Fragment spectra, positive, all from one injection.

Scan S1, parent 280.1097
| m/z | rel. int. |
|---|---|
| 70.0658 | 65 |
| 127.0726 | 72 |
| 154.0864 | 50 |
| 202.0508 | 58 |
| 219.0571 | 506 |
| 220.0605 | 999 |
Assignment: Low-mass fragments fit 154.0864 C8H12NO2+, 70.0658 C4H8N+. Retention 223 s.

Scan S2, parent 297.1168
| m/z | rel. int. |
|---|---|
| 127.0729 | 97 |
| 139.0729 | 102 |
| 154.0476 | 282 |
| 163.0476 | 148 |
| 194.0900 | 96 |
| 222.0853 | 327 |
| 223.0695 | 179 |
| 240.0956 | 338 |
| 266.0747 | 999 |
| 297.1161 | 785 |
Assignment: Best ion formula, uncertain: C10H18N4NaO5+. Retention 224 s.
Candidates for C10H18N4O5 [M+Na]+, with the chance of each: 13% CNC(=O)NCC(NC(=O)CCNC(C)=O)C(=O)O (in silico); 87% something else
Peak assignments: 127.0729 = C5H12NaO2+; 139.0729 = C6H12NaO2+; 154.0476 = C5H9NNaO3+; 163.0476 = C6H8N2NaO2+; 194.0900 = C7H13N3NaO2+; 222.0853 = C8H13N3NaO3+ (C2H5NO2 lost); 223.0695 = C8H12N2NaO4+ (C2H6N2O lost); 240.0956 = C8H15N3NaO4+ (C2H3NO lost); 266.0747 = C9H13N3NaO5+ (CH5N lost); 297.1161 = precursor

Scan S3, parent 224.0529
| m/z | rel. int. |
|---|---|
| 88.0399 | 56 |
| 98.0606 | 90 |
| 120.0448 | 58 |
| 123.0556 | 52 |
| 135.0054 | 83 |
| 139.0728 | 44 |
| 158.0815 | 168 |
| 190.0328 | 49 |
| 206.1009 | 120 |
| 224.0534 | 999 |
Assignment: The ion is C8H11NNaO5+. This ion alone may not settle the call. Retention 227 s.

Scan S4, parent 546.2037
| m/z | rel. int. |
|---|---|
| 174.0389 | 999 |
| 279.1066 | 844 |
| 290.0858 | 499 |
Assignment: Formula candidates: C28H31F3N3O3S+ (74% of fragment height). If right, neutral C28H30F3N3O3S, [M+H]+. Retention 228 s.

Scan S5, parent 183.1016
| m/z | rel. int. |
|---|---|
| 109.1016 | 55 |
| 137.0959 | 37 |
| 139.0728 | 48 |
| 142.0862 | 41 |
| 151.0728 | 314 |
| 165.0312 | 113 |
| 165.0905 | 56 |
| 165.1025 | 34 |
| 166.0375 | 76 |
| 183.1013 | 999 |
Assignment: Likely formula C10H14O3 ([M+H]+, ion C10H15O3+). Retention 231 s.

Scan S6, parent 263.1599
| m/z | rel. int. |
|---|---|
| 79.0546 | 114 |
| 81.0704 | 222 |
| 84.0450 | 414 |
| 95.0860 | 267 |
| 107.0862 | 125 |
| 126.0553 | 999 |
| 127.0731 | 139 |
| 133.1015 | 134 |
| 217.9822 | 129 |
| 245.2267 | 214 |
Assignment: Best ion formula, uncertain: C11H23N2O5+. The call may need more than this one scan. Retention 233 s.
Peak assignments: 79.0546 = C6H7+; 81.0704 = C6H9+; 84.0450 = C4H6NO+; 95.0860 = C7H11+; 107.0862 = C8H11+; 126.0553 = C6H8NO2+; 133.1015 = C10H13+

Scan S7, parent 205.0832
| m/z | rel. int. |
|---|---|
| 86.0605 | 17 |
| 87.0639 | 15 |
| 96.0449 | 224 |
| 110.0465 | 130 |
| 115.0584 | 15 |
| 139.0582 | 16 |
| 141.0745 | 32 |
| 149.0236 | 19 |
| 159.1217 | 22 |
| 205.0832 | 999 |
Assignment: Best ion formula, uncertain: C10H14NaO3+. This ion alone may not settle the call. Retention 238 s.

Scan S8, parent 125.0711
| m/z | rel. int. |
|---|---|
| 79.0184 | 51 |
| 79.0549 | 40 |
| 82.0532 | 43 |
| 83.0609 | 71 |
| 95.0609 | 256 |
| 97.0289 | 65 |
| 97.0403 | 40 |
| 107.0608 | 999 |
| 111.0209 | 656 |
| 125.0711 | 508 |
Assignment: Likely formula C6H8N2O ([M+H]+, ion C6H9N2O+). Retention 243 s.
Candidates for C6H8N2O [M+H]+, with the chance of each: 49% 2-pyrazin-2-ylethanol, OCCc1cnccn1; 8% 3-(1H-imidazol-5-yl)prop-2-en-1-ol, OCC=Cc1cnc[nH]1; 43% something else
Peak assignments: 79.0184 = C5H3O+ (CH6N2 lost); 83.0609 = C4H7N2+ (C2H2O lost); 95.0609 = C5H7N2+ (CH2O lost); 97.0403 = C4H5N2O+ (C2H4 lost); 107.0608 = C6H7N2+ (H2O lost); 125.0711 = precursor

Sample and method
Organism listed for the study: Streptomyces
Instrument: Q Exactive
Run details: extract: methanol
Dataset: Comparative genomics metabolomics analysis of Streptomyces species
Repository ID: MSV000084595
